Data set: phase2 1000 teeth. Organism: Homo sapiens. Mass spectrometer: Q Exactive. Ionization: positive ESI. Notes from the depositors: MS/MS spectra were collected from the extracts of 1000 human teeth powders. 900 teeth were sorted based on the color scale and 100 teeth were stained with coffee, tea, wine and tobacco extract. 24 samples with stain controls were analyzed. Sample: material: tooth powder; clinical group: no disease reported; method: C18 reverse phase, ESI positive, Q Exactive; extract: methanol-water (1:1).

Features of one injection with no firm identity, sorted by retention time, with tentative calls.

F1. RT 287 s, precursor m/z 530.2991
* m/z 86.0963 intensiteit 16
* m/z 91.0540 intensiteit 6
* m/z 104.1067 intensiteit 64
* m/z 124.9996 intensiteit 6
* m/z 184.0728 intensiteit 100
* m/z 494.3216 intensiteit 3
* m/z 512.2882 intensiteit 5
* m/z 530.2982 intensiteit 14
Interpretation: Low-mass fragments fit 104.1067 C5H14NO+, 91.0540 C7H7+, 86.0963 C5H12N+. Commonly read as 104.1067 (choline), though other structures fit.

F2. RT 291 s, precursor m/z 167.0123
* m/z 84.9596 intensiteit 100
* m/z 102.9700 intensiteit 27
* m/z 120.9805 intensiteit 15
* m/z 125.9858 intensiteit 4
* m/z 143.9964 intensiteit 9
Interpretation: Reads as inorganic or metal-containing ion.

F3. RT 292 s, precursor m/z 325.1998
* m/z 111.0435 intensiteit 5 = C6H7O2+
* m/z 153.0539 intensiteit 9 = C8H9O3+
* m/z 181.0487 intensiteit 5 = C9H9O4+
* m/z 191.1058 intensiteit 6 = C12H15O2+
* m/z 209.1163 intensiteit 100 = C12H17O3+
* m/z 237.1111 intensiteit 78 = C13H17O4+ (C5H12O lost)
* m/z 269.1370 intensiteit 15 = C14H21O5+ (C4H8 lost)
* m/z 293.1731 intensiteit 6 = C17H25O4+ (CH4O lost)
* m/z 325.1994 intensiteit 4 = C18H29O5+ precursor
Interpretation: Ion C18H29O5+, likely [M+H]+ of C18H28O5; structure open.

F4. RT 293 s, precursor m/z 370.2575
* m/z 153.0542 intensiteit 3
* m/z 181.0489 intensiteit 4
* m/z 209.1166 intensiteit 70 = C12H17O3+
* m/z 237.1114 intensiteit 100
* m/z 269.1373 intensiteit 37 = C14H21O5+
* m/z 293.1735 intensiteit 23 = C17H25O4+ (C3H11NO lost)
* m/z 325.1999 intensiteit 41 = C18H29O5+ (C2H7N lost)
Interpretation: Best ion formula, uncertain: C20H36NO5+.

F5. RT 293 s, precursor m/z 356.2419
* m/z 153.0542 intensiteit 4 = C8H9O3+
* m/z 181.0489 intensiteit 4 = C9H9O4+
* m/z 209.1166 intensiteit 74 = C12H17O3+
* m/z 237.1115 intensiteit 100
* m/z 251.1269 intensiteit 3
* m/z 269.1374 intensiteit 37 = C14H21O5+ (C5H13N lost)
* m/z 293.1736 intensiteit 21 = C17H25O4+ (C2H9NO lost)
* m/z 325.1999 intensiteit 37 = C18H29O5+ (CH5N lost)
Interpretation: Ion C19H34NO5+, likely [M+NH4]+ of C19H30O5; structure open. This scan alone may not settle the call.

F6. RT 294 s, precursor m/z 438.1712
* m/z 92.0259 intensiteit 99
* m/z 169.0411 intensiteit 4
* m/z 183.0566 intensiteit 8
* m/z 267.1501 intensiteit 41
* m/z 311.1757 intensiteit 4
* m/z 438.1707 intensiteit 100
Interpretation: Unassigned.

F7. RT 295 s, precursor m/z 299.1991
* m/z 182.0722 intensiteit 3
* m/z 197.0956 intensiteit 10 = C14H13O+
* m/z 215.1062 intensiteit 100 = C14H15O2+ (C6H12 lost)
* m/z 253.1579 intensiteit 52 = C18H21O+ (C2H6O lost)
* m/z 257.1527 intensiteit 48 = C17H21O2+ (C3H6 lost)
* m/z 281.1527 intensiteit 23
* m/z 299.1990 intensiteit 5 = C20H27O2+ precursor
Interpretation: Ion C20H27O2+, likely [M+H]+ of C20H26O2; structure open.
Possible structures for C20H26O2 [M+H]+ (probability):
Cc1cc(O)c(C(C)C)cc1-c1cc(C(C)C)c(O)cc1C 0.27
Cc1cc(O)c(-c2c(O)cc(C)cc2C(C)C)c(C(C)C)c1 0.06
Cc1cc(-c2cc(C)cc(C(C)C)c2O)c(O)c(C(C)C)c1 0.06
Cc1cc(-c2cc(C)c(O)cc2C(C)C)c(C(C)C)cc1O 0.05
Cc1cc(-c2cc(C)c(O)c(C(C)C)c2)cc(C(C)C)c1O 0.04
not listed 0.52

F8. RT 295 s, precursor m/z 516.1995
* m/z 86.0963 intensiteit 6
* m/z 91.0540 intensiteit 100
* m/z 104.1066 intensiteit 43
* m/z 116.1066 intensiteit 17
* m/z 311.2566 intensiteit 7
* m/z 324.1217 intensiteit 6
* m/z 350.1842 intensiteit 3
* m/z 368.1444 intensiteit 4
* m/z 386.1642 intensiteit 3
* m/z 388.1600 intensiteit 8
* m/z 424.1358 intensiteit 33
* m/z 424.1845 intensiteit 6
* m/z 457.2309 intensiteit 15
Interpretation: Low-mass fragments fit 104.1066 C5H14NO+, 91.0540 C7H7+, 86.0963 C5H12N+. Commonly read as 104.1066 (choline), 91.0540 (benzyl or tropylium), though other structures fit.

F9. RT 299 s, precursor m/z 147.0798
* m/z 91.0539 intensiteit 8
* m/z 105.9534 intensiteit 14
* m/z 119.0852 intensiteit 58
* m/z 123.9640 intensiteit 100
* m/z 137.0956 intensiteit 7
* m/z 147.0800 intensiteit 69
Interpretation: Ion formula C10H11O+; adduct and structure open.

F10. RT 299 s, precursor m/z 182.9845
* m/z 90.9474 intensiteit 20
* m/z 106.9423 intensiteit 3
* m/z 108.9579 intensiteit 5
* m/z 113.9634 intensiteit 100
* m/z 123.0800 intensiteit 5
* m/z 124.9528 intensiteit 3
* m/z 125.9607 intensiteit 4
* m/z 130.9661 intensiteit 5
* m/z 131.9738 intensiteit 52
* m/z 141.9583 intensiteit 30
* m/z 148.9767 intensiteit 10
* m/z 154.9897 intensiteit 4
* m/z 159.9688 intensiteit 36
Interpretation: Reads as inorganic or metal-containing ion.

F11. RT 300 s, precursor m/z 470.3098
* m/z 83.0491 intensiteit 11 = C5H7O+
* m/z 91.0540 intensiteit 5 = C7H7+
* m/z 92.0259 intensiteit 26 = C6H4O+•
* m/z 107.0490 intensiteit 9 = C7H7O+
* m/z 149.0596 intensiteit 8 = C9H9O2+
* m/z 163.1114 intensiteit 10 = C11H15O+
* m/z 175.0960 intensiteit 100 = C8H15O4+
* m/z 219.1742 intensiteit 17 = C15H23O+
* m/z 267.1217 intensiteit 30 = C14H19O5+
* m/z 299.0942 intensiteit 11
* m/z 323.1477 intensiteit 59
* m/z 323.1848 intensiteit 19 = C18H27O5+
* m/z 341.1597 intensiteit 14 = C17H25O7+
* m/z 379.2100 intensiteit 39
Interpretation: Ion C25H44NO7+, likely [M+NH4]+ of C25H40O7; structure open.
Possible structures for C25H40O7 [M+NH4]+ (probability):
CCC(=O)OCC(CO)(CO)COC(=O)CCc1cc(C(C)(C)C)c(O)c(C(C)(C)C)c1 (in silico) 0.20
not listed 0.80

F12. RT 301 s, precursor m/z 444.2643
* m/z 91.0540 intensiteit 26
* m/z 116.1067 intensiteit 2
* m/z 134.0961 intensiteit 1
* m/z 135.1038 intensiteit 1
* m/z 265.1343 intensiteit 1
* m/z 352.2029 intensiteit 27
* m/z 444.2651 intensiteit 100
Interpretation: Low-mass fragments fit 91.0540 C7H7+. Commonly read as 91.0540 (benzyl or tropylium), though other structures fit. Formula candidates: C26H39NO3P+, score 0.19.

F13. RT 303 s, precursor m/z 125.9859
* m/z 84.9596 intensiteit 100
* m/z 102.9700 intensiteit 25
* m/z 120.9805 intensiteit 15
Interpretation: Reads as calcium adduct ion (CaC3H4NO2+).

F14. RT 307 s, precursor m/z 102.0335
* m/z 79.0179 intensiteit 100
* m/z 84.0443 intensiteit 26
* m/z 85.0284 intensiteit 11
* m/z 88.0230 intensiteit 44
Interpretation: Unassigned.

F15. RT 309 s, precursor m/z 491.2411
* m/z 177.0906 intensiteit 18 = C11H13O2+
* m/z 239.0696 intensiteit 10 = C15H11O3+
* m/z 257.0801 intensiteit 100 = C15H13O4+
* m/z 299.1262 intensiteit 23 = C18H19O4+
* m/z 341.1378 intensiteit 6 = C20H21O5+
Interpretation: Ion C30H35O6+, likely [M+H]+ of C30H34O6; structure open.

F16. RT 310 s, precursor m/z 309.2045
* m/z 83.0854 intensiteit 4 = C6H11+
* m/z 85.0283 intensiteit 88 = C4H5O2+
* m/z 87.0439 intensiteit 10 = C4H7O2+
* m/z 95.0853 intensiteit 4
* m/z 115.0387 intensiteit 89 = C5H7O3+
* m/z 121.1009 intensiteit 4
* m/z 133.1008 intensiteit 8 = C10H13+
* m/z 137.0595 intensiteit 3
* m/z 161.0957 intensiteit 11 = C11H13O+
* m/z 165.0541 intensiteit 9 = C9H9O3+
* m/z 175.1113 intensiteit 31 = C12H15O+
* m/z 179.1062 intensiteit 4 = C11H15O2+
* m/z 193.1218 intensiteit 16 = C12H17O2+
* m/z 203.1060 intensiteit 13
* m/z 221.1167 intensiteit 100 = C13H17O3+ (C5H12O lost)
* m/z 253.1427 intensiteit 20 = C14H21O4+ (C4H8 lost)
* m/z 277.1784 intensiteit 4 = C17H25O3+ (CH4O lost)
* m/z 291.2310 intensiteit 4
* m/z 309.2047 intensiteit 12 = C18H29O4+ precursor
Interpretation: Ion C18H29O4+, likely [M+H]+ of C18H28O4; structure open.

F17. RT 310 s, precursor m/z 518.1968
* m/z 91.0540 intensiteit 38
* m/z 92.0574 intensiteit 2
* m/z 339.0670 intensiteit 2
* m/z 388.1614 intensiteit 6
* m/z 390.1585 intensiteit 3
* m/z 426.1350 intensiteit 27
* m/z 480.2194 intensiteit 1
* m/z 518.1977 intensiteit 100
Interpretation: Low-mass fragments fit 91.0540 C7H7+. Commonly read as 91.0540 (benzyl or tropylium), though other structures fit. Formula candidates: C21H32N3O12+, score 0.27.

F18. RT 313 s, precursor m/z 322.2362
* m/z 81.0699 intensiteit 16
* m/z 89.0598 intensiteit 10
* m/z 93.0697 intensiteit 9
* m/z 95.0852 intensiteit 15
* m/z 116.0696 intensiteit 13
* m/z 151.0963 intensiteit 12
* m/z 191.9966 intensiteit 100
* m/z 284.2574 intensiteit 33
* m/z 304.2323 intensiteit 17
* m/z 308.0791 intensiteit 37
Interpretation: Best ion formula, uncertain: C19H32NO3+. This scan alone may not settle the call.

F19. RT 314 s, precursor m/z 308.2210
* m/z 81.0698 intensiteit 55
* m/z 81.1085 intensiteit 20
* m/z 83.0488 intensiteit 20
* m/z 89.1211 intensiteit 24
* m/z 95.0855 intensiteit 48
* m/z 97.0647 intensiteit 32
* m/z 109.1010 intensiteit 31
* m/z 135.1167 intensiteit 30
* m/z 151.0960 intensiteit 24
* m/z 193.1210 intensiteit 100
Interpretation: Formula candidates: C18H30NO3+, score 0.80. Top candidate: [M+H]+ of C18H29NO3. Assuming C18H30NO3+: fragment formulas: 193.1210 C12H17O2+, 135.1167 C10H15+, 109.1010 C8H13+, 97.0647 C6H9O+, 95.0855 C7H11+, 83.0488 C5H7O+, 81.0698 C6H9+.

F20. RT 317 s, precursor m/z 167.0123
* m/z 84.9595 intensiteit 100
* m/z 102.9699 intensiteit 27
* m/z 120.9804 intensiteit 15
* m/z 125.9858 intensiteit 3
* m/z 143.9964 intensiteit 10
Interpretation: Reads as inorganic or metal-containing ion.

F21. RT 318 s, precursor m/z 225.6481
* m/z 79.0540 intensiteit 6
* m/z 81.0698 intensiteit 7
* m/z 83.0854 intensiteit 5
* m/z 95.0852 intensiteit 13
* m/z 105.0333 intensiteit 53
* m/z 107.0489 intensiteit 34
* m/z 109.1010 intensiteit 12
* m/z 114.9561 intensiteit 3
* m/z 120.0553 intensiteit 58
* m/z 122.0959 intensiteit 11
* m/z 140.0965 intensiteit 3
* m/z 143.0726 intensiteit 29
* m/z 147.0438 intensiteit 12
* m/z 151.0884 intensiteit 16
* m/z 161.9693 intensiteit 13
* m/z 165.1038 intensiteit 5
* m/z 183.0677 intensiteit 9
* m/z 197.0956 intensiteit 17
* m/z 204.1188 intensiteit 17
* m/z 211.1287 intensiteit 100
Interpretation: Not annotated.

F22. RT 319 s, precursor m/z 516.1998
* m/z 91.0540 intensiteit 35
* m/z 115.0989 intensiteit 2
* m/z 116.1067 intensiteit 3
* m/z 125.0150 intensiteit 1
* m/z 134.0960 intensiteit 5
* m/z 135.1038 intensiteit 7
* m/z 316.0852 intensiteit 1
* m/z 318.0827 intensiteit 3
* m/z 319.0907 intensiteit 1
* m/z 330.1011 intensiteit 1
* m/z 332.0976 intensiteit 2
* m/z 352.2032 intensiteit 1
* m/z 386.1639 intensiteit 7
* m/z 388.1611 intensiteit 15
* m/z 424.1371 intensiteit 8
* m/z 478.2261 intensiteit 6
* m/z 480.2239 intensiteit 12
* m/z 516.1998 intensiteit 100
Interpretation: Neutral losses: HCl to 480.2239. Low-mass fragments fit 134.0960 C9H12N+, 91.0540 C7H7+. Commonly read as 91.0540 (benzyl or tropylium), though other structures fit.
